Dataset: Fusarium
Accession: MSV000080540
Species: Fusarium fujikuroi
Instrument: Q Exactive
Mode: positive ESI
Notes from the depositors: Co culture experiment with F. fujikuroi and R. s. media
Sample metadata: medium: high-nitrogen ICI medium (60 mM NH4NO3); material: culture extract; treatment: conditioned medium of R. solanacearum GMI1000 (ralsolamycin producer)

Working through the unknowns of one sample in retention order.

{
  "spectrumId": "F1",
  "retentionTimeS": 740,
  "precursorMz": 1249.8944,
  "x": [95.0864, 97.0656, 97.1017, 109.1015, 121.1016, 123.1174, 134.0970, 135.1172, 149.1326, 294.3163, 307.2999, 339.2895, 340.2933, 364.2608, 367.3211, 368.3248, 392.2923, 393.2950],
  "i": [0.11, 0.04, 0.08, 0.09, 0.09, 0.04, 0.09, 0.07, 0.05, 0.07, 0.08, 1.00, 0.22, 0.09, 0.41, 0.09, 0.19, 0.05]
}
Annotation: Small ions: 149.1326 C11H17+, 135.1172 C10H15+, 134.0970 C9H12N+, 121.1016 C9H13+, 109.1015 C8H13+, 97.1017 C7H13+, 95.0864 C7H11+.

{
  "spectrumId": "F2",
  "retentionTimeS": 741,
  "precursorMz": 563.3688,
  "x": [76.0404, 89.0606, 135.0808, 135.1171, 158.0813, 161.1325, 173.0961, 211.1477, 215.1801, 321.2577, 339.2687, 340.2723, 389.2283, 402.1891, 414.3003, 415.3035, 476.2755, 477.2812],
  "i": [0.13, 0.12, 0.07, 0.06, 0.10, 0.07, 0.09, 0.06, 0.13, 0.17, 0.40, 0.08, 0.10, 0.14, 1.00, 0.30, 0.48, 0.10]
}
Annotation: Tentatively CC(CCC(=O)NCC(=O)O)C1CCC2C3C(O)CC4CC(N5CC(O)CC5C(=O)O)CCC4(C)C3CCC12C or a related isomer (C31H50N2O7, [M+H]+). Likely class: Steroids and steroid derivatives. Confidence 0.50.
Peak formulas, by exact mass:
  76.0404 C2H6NO2+
  135.0808 C9H11O+
  135.1171 C10H15+
  158.0813 C7H12NO3+
  161.1325 C12H17+
  173.0961 C12H13O+
  215.1801 C16H23+
  321.2577 C24H33+
  339.2687 C24H35O+
  389.2283 C18H33N2O7+ loss of C13H18
  414.3003 C26H40NO3+ loss of C5H11NO4

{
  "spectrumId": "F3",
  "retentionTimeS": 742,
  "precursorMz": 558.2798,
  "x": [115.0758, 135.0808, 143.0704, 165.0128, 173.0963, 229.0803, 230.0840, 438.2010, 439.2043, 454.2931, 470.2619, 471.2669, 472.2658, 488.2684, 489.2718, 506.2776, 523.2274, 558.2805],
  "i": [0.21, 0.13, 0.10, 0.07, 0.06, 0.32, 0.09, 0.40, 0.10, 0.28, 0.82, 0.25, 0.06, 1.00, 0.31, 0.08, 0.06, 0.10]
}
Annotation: Small ions: 135.0808 C9H11O+, 115.0758 C6H11O2+.

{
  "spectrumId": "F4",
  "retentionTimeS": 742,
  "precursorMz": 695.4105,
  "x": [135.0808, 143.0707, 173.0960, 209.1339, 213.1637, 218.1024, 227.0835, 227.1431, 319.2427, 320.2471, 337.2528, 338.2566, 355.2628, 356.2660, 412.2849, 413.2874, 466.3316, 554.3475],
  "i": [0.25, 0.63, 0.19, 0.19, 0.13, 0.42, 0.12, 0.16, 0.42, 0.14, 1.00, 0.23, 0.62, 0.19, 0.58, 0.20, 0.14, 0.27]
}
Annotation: Ion C36H59N2O11+, likely [M+NH4]+ of C36H55NO11; structure open. Likely class: Steroids and steroid derivatives. Confidence 0.88.
Peak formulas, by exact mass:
  135.0808 C9H11O+
  173.0960 C12H13O+
  209.1339 C16H17+
  213.1637 C16H21+
  218.1024 C9H16NO5+
  227.1431 C16H19O+
  319.2427 C24H31+
  337.2528 C24H33O+
  355.2628 C24H35O2+
  412.2849 C26H38NO3+
  466.3316 C30H44NO3+

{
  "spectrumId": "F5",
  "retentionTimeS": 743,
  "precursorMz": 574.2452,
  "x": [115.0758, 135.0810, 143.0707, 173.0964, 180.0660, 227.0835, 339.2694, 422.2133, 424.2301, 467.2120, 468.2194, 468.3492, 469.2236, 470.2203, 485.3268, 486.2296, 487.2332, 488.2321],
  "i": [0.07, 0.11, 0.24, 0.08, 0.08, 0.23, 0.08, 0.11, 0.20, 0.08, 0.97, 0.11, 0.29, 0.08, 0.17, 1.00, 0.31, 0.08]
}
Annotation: Small ions: 135.0810 C9H11O+, 115.0758 C6H11O2+.

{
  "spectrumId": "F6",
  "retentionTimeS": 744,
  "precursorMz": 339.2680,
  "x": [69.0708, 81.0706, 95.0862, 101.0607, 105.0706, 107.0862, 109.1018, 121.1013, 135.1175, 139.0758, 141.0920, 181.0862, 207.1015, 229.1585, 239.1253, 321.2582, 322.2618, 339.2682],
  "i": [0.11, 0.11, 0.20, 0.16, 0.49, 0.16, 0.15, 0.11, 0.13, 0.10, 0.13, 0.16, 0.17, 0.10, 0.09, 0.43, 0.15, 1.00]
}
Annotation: Tentative composition C24H35O+. Possibly formed in the source. Confidence 0.76.
Peak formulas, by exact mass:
  69.0708 C5H9+
  81.0706 C6H9+
  95.0862 C7H11+
  105.0706 C8H9+
  107.0862 C8H11+
  109.1018 C8H13+
  121.1013 C9H13+
  135.1175 C10H15+
  229.1585 C16H21O+ loss of C8H14
  321.2582 C24H33+ loss of H2O
  339.2682 C24H35O+ precursor

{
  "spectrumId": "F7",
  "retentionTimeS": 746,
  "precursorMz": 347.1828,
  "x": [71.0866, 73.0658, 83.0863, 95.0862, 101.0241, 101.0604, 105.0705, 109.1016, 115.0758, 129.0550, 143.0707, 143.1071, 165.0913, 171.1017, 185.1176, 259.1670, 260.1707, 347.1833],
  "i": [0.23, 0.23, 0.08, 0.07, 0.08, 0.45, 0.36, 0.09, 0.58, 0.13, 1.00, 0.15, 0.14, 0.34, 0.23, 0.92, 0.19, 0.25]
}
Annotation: Ion C18H28NaO5+, likely [M+Na]+ of C18H28O5; structure open. Another ion of the same compound would help confirm this. Confidence 0.87.
Peak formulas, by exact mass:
  71.0866 C5H11+
  73.0658 C4H9O+
  83.0863 C6H11+
  95.0862 C7H11+
  101.0241 C4H5O3+
  101.0604 C5H9O2+
  105.0705 C8H9+
  109.1016 C8H13+
  115.0758 C6H11O2+
  129.0550 C6H9O3+
  143.1071 C8H15O2+
  165.0913 C10H13O2+ loss of C8H15NaO3
  171.1017 C9H15O3+ loss of C9H13NaO2
  185.1176 C10H17O3+ loss of C8H11NaO2
  259.1670 C15H24NaO2+ loss of C3H4O3
  347.1833 C18H28NaO5+ precursor

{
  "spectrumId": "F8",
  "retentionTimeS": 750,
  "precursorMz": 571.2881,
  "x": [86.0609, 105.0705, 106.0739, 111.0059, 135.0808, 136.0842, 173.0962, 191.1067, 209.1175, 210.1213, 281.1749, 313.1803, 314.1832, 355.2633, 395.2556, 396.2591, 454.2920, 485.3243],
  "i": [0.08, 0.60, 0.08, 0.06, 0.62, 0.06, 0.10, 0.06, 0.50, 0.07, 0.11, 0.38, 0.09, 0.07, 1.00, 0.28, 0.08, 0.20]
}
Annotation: Tentative composition C30H44NaO9+. Another ion of the same compound would help confirm this. Confidence 0.86.
Peak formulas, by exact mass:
  105.0705 C8H9+
  111.0059 C3H4NaO3+
  135.0808 C9H11O+
  173.0962 C12H13O+
  191.1067 C12H15O2+
  209.1175 C12H17O3+
  281.1749 C16H25O4+
  313.1803 C20H25O3+
  395.2556 C24H36NaO3+ loss of C6H8O6

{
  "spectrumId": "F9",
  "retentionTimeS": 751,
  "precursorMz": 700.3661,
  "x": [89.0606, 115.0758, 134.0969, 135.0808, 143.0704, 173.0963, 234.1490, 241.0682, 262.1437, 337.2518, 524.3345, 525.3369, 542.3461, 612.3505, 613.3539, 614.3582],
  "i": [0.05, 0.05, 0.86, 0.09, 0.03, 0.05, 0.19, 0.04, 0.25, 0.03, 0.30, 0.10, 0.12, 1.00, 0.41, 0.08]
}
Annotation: Tentative composition C36H55NNaO11+. Confidence 0.53.
Peak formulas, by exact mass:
  89.0606 C4H9O2+
  115.0758 C6H11O2+
  134.0969 C9H12N+
  135.0808 C9H11O+
  173.0963 C12H13O+
  234.1490 C14H20NO2+
  262.1437 C15H20NO3+
  524.3345 C30H47NNaO5+ loss of C6H8O6
  542.3461 C30H49NNaO6+ loss of C6H6O5

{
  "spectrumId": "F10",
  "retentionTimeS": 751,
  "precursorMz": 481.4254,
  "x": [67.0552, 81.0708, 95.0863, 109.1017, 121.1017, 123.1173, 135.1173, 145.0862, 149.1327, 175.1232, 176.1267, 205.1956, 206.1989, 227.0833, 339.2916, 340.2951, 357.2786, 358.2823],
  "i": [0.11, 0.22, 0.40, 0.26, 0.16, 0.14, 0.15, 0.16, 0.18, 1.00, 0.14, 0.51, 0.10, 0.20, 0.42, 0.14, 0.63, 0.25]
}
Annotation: Small ions: 149.1327 C11H17+, 145.0862 C7H13O3+, 135.1173 C10H15+, 123.1173 C9H15+, 121.1017 C9H13+, 109.1017 C8H13+, 95.0863 C7H11+, 81.0708 C6H9+.

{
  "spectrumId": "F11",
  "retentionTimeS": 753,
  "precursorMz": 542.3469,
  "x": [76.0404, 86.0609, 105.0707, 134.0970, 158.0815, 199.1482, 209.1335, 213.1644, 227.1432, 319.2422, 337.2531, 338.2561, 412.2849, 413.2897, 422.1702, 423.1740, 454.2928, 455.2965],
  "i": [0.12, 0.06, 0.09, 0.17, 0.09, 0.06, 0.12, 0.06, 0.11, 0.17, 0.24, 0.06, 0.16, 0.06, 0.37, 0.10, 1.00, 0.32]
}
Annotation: Small ions: 158.0815 C7H12NO3+, 134.0970 C9H12N+, 105.0707 C8H9+, 86.0609 C4H8NO+.

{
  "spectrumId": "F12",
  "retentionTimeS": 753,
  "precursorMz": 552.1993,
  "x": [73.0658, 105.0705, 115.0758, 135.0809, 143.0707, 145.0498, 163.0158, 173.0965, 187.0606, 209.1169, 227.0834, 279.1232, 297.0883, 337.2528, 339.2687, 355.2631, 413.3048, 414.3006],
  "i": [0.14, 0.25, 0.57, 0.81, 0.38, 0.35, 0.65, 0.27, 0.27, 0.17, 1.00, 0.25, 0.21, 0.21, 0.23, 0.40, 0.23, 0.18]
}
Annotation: Small ions: 135.0809 C9H11O+, 115.0758 C6H11O2+, 105.0705 C8H9+.

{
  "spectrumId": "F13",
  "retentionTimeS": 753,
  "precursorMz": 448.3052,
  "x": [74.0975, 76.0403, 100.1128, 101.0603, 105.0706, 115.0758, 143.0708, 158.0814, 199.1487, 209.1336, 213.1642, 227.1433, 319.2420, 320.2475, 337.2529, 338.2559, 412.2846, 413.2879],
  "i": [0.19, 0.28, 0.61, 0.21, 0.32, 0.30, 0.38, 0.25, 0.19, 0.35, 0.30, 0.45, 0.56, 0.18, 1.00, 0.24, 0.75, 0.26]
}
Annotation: Likely glycocholic acid, CC(CCC(=O)NCC(=O)O)C1CCC2C3C(O)CC4CC(O)CCC4(C)C3CC(O)C12C or a close isomer (C26H43NO6, [M+H-H2O]+). Likely class: Steroids and steroid derivatives. Confidence 0.74.
Peak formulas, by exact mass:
  74.0975 C4H12N+
  76.0403 C2H6NO2+
  100.1128 C6H14N+
  101.0603 C5H9O2+
  105.0706 C8H9+
  115.0758 C6H11O2+
  158.0814 C7H12NO3+
  199.1487 C15H19+
  209.1336 C16H17+
  213.1642 C16H21+
  227.1433 C16H19O+
  319.2420 C24H31+ loss of C2H11NO5
  337.2529 C24H33O+ loss of C2H9NO4
  412.2846 C26H38NO3+ loss of 2 H2O

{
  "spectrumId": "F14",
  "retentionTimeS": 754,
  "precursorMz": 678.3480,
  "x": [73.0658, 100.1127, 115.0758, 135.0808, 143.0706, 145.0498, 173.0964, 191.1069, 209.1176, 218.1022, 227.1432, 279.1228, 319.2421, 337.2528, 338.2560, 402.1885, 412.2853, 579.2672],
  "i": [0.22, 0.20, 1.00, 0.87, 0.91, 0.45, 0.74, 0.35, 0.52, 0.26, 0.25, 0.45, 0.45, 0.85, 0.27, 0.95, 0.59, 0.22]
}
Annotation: Formula candidates: C35H52NO12+ 0.52. Under C35H52NO12+: fragment formulas: 412.2853 C26H38NO3+, 337.2528 C24H33O+, 319.2421 C24H31+, 279.1228 C15H19O5+, 227.1432 C16H19O+, 218.1022 C9H16NO5+, 209.1176 C12H17O3+, 191.1069 C12H15O2+, 173.0964 C12H13O+, 145.0498 C6H9O4+, 135.0808 C9H11O+, 115.0758 C6H11O2+, 73.0658 C4H9O+.

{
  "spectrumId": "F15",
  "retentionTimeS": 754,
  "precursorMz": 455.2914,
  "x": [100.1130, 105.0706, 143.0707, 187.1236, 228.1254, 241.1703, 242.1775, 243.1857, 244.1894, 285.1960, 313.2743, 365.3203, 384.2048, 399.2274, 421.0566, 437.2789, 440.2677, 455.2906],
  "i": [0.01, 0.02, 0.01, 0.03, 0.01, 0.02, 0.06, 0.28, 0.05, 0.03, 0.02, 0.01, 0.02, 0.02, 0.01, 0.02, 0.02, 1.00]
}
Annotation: Small ions: 105.0706 C8H9+, 100.1130 C6H14N+. Formula candidates: C27H39N2O4+ 0.32.
